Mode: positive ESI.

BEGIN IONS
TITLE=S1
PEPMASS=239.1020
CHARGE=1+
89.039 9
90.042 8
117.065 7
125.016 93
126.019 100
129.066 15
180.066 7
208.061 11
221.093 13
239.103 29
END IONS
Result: The ion is C13H17ClNO+. The selected precursor is its M+1 isotope peak. It comes off at 1510 s. Collision energy 53.

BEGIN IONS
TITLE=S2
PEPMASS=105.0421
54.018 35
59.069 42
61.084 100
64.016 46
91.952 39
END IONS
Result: The ion is C4H6N2Na+. Another ion of the same compound would help confirm this. It comes off at 1510 s. Collision energy 53.

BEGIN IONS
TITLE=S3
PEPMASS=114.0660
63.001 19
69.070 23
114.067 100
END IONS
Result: Best ion formula, uncertain: C4H8N3O+. This scan alone may not settle the call. The spectrum may be mixed. It comes off at 1510 s. Collision energy 53.

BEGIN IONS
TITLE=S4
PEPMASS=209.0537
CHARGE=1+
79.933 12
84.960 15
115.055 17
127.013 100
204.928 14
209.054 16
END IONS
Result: The ion is C12H12ClO+. The selected precursor is its M+2 isotope peak. It comes off at 1511 s. Collision energy 53.

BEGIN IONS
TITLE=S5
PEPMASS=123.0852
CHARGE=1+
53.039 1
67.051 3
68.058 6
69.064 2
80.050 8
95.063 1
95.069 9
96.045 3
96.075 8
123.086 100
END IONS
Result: Precursor loses HCN to 96.075. No formula scored well. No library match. It comes off at 1513 s. Collision energy 53.

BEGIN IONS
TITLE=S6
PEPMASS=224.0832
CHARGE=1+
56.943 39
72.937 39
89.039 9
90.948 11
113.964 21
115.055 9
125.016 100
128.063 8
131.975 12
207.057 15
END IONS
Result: The ion is C12H15ClNO+. Some main peaks are unassigned, so the spectrum may be mixed. It comes off at 1513 s. Collision energy 53.

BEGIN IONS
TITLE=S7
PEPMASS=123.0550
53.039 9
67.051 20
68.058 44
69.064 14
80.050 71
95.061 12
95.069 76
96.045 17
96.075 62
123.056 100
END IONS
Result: The ion is C6H7N2O+. The spectrum may be mixed. It comes off at 1513 s. Collision energy 53.

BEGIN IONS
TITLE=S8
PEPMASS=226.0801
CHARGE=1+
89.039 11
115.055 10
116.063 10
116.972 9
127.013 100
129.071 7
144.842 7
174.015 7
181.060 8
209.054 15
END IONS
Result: The ion is C12H15ClNO+. The selected precursor is its M+2 isotope peak. It comes off at 1513 s. Collision energy 53.

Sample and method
Sample origin: Rattus norvegicus
MS platform: Thermo Q Exactive Orbitrap
Material: serum
Treatment: fluoxetine
Health: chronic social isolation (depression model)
Dose: 15 mg/kg/day
Time: 3 weeks treatment
Sample metadata: group: Chronic social isolation
Title: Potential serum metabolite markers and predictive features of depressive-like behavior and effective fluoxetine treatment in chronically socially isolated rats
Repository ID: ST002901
